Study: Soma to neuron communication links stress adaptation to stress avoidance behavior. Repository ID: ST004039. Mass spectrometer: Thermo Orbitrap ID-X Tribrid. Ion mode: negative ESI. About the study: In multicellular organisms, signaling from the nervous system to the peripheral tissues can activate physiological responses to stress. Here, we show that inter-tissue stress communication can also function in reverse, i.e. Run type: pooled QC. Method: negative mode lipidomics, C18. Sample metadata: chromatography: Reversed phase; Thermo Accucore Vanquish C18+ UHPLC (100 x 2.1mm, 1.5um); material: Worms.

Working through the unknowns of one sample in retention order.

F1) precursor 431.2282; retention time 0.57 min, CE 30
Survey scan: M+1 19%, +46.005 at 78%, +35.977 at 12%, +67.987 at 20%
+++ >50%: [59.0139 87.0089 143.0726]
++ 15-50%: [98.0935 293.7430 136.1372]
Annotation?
The ion is C21H35O9-. A better scan would help confirm this.
Peaks: 87.0089 = C3H3O3-; 59.0139 = C2H3O2-

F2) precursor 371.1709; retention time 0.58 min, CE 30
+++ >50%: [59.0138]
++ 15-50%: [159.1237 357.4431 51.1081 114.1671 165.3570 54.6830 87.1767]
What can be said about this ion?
The ion is C18H27O8-. A better scan would help confirm this. Some main peaks are unassigned, so the spectrum may be mixed. The spectrum may be mixed.

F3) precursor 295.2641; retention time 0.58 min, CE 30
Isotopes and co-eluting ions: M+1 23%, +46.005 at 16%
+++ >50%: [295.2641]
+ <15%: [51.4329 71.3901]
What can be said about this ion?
Ion formula probably C19H35O2-. A better scan would help confirm this.

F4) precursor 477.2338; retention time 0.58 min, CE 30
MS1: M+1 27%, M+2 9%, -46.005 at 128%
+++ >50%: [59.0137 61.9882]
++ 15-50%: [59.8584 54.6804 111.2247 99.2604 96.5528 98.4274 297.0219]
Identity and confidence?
Ion formula probably C22H37O11-. A better scan would help confirm this. Some main peaks are unassigned, so the spectrum may be mixed.

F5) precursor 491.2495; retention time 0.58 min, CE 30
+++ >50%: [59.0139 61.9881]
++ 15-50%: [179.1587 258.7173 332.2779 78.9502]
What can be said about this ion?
Ion formula probably C23H39O11-. Another ion of the same compound would help confirm this. Some main peaks are unassigned, so the spectrum may be mixed. The spectrum may be mixed.

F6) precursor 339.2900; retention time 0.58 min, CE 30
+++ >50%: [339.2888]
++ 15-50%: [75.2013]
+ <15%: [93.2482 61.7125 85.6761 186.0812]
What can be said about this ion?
Ion formula probably C21H39O3-. A better scan would help confirm this. The spectrum may be mixed.

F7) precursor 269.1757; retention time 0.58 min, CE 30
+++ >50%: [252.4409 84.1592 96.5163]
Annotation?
The ion is C15H25O4-. A better scan would help confirm this. The spectrum may be mixed.

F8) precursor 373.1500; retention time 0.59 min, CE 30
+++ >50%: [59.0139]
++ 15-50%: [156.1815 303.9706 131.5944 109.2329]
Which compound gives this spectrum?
Ion formula probably C17H25O9-. Some main peaks are unassigned, so the spectrum may be mixed. The spectrum may be mixed.

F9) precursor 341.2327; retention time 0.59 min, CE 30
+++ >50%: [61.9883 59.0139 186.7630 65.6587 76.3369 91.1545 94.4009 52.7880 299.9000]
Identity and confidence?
Ion formula probably C19H33O5-. A better scan would help confirm this. Some main peaks are unassigned, so the spectrum may be mixed. The spectrum may be mixed.

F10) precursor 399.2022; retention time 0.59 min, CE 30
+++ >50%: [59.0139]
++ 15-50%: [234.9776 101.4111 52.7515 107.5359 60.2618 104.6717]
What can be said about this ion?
Ion formula probably C20H31O8-. A better scan would help confirm this. Some main peaks are unassigned, so the spectrum may be mixed. The spectrum may be mixed.

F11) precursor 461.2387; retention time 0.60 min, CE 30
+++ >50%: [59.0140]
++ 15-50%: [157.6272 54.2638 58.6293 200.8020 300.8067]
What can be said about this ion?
Ion formula probably C22H37O10-. Some main peaks are unassigned, so the spectrum may be mixed. The spectrum may be mixed.

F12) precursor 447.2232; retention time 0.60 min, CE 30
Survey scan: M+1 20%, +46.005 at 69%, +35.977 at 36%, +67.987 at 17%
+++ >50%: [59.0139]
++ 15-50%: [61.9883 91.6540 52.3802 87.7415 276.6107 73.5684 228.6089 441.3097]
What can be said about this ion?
Ion formula probably C21H35O10-. Some main peaks are unassigned, so the spectrum may be mixed.

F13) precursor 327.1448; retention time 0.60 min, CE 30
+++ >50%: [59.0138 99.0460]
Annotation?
Ion formula probably C16H23O7-. A better scan would help confirm this. The spectrum may be mixed.
Peaks: 99.0460 = C5H7O2-; 59.0138 = C2H3O2-

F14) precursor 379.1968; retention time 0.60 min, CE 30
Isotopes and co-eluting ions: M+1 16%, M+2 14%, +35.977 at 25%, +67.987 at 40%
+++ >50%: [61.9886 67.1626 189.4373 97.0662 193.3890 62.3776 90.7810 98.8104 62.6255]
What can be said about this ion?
Ion formula probably C17H31O9-. Another ion of the same compound would help confirm this. Some main peaks are unassigned, so the spectrum may be mixed.

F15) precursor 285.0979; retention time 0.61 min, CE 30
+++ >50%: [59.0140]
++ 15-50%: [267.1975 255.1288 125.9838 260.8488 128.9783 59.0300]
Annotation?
Ion formula probably C13H17O7-. A better scan would help confirm this. The spectrum may be mixed.

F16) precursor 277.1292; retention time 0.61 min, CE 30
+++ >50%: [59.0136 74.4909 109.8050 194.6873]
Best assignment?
The ion is C12H21O7-. A better scan would help confirm this. The spectrum may be mixed.

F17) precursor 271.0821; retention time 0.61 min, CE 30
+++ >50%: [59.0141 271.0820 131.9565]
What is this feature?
The ion is C12H15O7-. A better scan would help confirm this. The spectrum may be mixed.
Peaks: 271.0820 = C12H15O7- (precursor); 59.0141 = C2H3O2-

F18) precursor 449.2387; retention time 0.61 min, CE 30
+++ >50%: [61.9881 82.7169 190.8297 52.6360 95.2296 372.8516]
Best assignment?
Ion formula probably C21H37O10-. Another ion of the same compound would help confirm this. Some main peaks are unassigned, so the spectrum may be mixed. The spectrum may be mixed.

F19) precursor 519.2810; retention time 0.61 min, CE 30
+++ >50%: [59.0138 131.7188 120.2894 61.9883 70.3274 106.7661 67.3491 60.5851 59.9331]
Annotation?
Ion formula probably C25H43O11-. Another ion of the same compound would help confirm this. Some main peaks are unassigned, so the spectrum may be mixed. The spectrum may be mixed.

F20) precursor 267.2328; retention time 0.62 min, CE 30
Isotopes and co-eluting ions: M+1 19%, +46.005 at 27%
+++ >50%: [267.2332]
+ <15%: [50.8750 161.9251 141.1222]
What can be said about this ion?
The ion is C17H31O2-. A better scan would help confirm this.

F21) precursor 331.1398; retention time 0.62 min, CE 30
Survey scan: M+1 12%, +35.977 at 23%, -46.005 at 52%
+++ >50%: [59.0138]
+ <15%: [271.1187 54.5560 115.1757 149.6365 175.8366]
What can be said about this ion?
The ion is C15H23O8-.
Peaks: 271.1187 = C13H19O6- loss of C2H4O2; 59.0138 = C2H3O2-

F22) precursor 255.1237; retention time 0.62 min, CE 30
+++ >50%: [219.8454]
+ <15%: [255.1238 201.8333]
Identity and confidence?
Ion formula probably C13H19O5-. A better scan would help confirm this. The spectrum may be mixed.

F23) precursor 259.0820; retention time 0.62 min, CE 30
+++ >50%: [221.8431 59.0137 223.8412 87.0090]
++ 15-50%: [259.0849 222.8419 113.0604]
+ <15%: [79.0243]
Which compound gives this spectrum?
The ion is C11H15O7-. A better scan would help confirm this. The spectrum may be mixed.

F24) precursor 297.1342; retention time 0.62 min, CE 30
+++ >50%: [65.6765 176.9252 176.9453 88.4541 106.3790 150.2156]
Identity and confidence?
Ion formula probably C15H21O6-. A better scan would help confirm this. The spectrum may be mixed.

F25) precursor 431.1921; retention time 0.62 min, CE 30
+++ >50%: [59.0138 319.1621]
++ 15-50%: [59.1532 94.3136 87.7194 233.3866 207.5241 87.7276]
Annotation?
Ion formula probably C20H31O10-. A better scan would help confirm this. Some main peaks are unassigned, so the spectrum may be mixed. The spectrum may be mixed.

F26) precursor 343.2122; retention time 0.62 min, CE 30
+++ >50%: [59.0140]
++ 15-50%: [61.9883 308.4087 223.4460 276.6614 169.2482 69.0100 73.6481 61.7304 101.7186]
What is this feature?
The ion is C18H31O6-. Some main peaks are unassigned, so the spectrum may be mixed. The spectrum may be mixed.

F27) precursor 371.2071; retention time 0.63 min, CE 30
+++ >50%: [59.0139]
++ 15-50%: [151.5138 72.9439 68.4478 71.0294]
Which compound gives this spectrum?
The ion is C19H31O7-. Some main peaks are unassigned, so the spectrum may be mixed. The spectrum may be mixed.

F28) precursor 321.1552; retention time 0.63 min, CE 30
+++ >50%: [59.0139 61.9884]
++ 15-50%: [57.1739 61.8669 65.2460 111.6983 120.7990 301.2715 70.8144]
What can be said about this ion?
Ion formula probably C14H25O8-. Some main peaks are unassigned, so the spectrum may be mixed. The spectrum may be mixed.

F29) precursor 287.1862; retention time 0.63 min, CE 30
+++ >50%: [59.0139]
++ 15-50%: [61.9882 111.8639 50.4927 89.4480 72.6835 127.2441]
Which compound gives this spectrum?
The ion is C15H27O5-. Some main peaks are unassigned, so the spectrum may be mixed. The spectrum may be mixed.

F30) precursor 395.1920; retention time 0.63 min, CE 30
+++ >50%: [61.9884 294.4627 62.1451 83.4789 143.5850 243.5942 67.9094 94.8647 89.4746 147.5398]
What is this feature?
Ion formula probably C17H31O10-. Another ion of the same compound would help confirm this. Some main peaks are unassigned, so the spectrum may be mixed. The spectrum may be mixed.

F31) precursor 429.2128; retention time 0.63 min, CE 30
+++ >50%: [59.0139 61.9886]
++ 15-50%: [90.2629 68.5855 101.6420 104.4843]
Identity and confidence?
Ion formula probably C21H33O9-. Another ion of the same compound would help confirm this. Some main peaks are unassigned, so the spectrum may be mixed. The spectrum may be mixed.

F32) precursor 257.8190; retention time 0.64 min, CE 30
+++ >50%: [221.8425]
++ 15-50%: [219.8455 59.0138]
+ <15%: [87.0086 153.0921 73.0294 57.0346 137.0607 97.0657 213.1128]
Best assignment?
Likely inorganic or metal-containing ion. A better scan would help confirm this. The spectrum may be mixed.

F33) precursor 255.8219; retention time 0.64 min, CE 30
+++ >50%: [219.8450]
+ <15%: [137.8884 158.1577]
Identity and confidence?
Likely inorganic or metal-containing ion. A better scan would help confirm this. The spectrum may be mixed.

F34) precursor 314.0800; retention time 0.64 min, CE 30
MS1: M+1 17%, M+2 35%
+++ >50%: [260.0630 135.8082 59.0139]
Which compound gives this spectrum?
Ion formula probably C14H17ClNO5-. Another ion of the same compound would help confirm this. Some main peaks are unassigned, so the spectrum may be mixed.
